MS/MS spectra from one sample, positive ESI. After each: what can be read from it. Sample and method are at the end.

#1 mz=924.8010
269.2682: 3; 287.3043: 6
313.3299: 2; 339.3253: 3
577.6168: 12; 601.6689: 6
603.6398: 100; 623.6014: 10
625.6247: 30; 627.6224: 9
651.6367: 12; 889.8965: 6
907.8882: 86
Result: Ion formula probably C59H106NO6+. Retention 27.7 min.

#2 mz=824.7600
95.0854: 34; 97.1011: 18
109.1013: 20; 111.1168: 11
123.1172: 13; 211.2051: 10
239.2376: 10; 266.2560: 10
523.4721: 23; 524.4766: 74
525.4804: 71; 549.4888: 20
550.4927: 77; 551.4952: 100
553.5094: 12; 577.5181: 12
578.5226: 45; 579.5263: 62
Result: Ion formula probably C51H100NO6+. The selected precursor is its M+2 isotope peak. Retention 27.7 min.

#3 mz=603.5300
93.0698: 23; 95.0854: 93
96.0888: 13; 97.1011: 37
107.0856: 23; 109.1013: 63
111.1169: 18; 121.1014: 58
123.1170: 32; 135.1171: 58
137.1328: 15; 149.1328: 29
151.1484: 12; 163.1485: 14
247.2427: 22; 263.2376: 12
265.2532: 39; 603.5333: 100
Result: Low-mass fragments fit 149.1328 C11H17+, 135.1171 C10H15+, 123.1170 C9H15+, 121.1014 C9H13+, 109.1013 C8H13+, 107.0856 C8H11+, 97.1011 C7H13+, 95.0854 C7H11+. Tentative formulas, best first: C34H71N2O6+, score 0.64. Retention 27.8 min.

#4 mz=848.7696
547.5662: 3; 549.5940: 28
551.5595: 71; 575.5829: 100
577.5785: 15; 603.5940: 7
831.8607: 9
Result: Ion formula C53H102NO6+; adduct and structure open. This scan alone may not settle the call. Retention 27.8 min.

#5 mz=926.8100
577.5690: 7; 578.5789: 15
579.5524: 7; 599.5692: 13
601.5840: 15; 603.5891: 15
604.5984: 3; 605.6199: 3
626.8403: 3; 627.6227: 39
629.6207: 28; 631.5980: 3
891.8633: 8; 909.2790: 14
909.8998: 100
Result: Ion formula C59H106NO6+; adduct and structure open. The selected precursor is its M+2 isotope peak. Retention 27.8 min.

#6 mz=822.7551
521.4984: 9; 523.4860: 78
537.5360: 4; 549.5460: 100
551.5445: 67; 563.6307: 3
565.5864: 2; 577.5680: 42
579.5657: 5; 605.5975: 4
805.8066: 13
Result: Ion formula probably C51H100NO6+. This scan alone may not settle the call. Retention 27.9 min.

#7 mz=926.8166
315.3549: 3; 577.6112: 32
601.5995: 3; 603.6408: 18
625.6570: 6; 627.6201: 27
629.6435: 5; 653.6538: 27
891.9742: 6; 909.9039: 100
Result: Ion formula probably C59H108NO6+. Retention 28.0 min.

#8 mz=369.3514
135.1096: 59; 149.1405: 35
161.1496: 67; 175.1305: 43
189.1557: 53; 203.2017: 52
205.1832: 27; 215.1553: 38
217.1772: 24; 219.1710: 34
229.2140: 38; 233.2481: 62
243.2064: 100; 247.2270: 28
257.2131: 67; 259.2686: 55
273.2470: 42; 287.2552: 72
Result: Ion formula probably C27H45+. This scan alone may not settle the call. Some main peaks are unassigned, so the spectrum may be mixed. Retention 28.1 min.

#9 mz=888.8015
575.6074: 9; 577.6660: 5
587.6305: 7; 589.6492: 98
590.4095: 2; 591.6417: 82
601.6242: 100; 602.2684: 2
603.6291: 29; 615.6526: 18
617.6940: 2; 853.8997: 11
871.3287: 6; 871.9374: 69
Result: Ion formula probably C56H106NO6+. This scan alone may not settle the call. Retention 28.1 min.

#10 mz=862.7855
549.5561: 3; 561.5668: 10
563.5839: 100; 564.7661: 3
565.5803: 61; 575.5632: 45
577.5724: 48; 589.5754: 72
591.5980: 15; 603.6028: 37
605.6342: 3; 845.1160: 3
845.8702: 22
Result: Ion formula probably C54H104NO6+. This scan alone may not settle the call. Retention 28.1 min.

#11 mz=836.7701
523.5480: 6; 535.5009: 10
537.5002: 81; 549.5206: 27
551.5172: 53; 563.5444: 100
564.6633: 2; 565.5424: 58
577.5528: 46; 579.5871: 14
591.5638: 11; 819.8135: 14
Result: Ion formula probably C52H102NO6+. Retention 28.1 min.

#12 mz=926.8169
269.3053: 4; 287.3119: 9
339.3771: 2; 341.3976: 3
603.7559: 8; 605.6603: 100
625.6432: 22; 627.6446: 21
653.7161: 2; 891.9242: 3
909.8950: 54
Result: Ion formula probably C59H108NO6+. Retention 28.1 min.

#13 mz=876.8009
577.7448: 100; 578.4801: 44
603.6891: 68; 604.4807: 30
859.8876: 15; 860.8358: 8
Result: Ion formula probably C55H106NO6+. This scan alone may not settle the call. Retention 28.1 min.

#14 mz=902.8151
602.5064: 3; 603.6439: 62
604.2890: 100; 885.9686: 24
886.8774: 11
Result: Ion formula C57H108NO6+; adduct and structure open. Some main peaks are unassigned, so the spectrum may be mixed. Retention 28.1 min.

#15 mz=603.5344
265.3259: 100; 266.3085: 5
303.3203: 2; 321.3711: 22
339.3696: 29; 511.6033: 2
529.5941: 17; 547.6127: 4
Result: Ion formula probably C39H71O4+. This scan alone may not settle the call. Retention 28.2 min.

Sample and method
Instrument: LTQ Velos ETD
Study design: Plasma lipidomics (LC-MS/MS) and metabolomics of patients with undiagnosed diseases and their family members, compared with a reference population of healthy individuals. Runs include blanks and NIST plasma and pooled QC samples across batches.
Method: LC-MS/MS lipidomics, positive mode
Run type: pooled QC
Study: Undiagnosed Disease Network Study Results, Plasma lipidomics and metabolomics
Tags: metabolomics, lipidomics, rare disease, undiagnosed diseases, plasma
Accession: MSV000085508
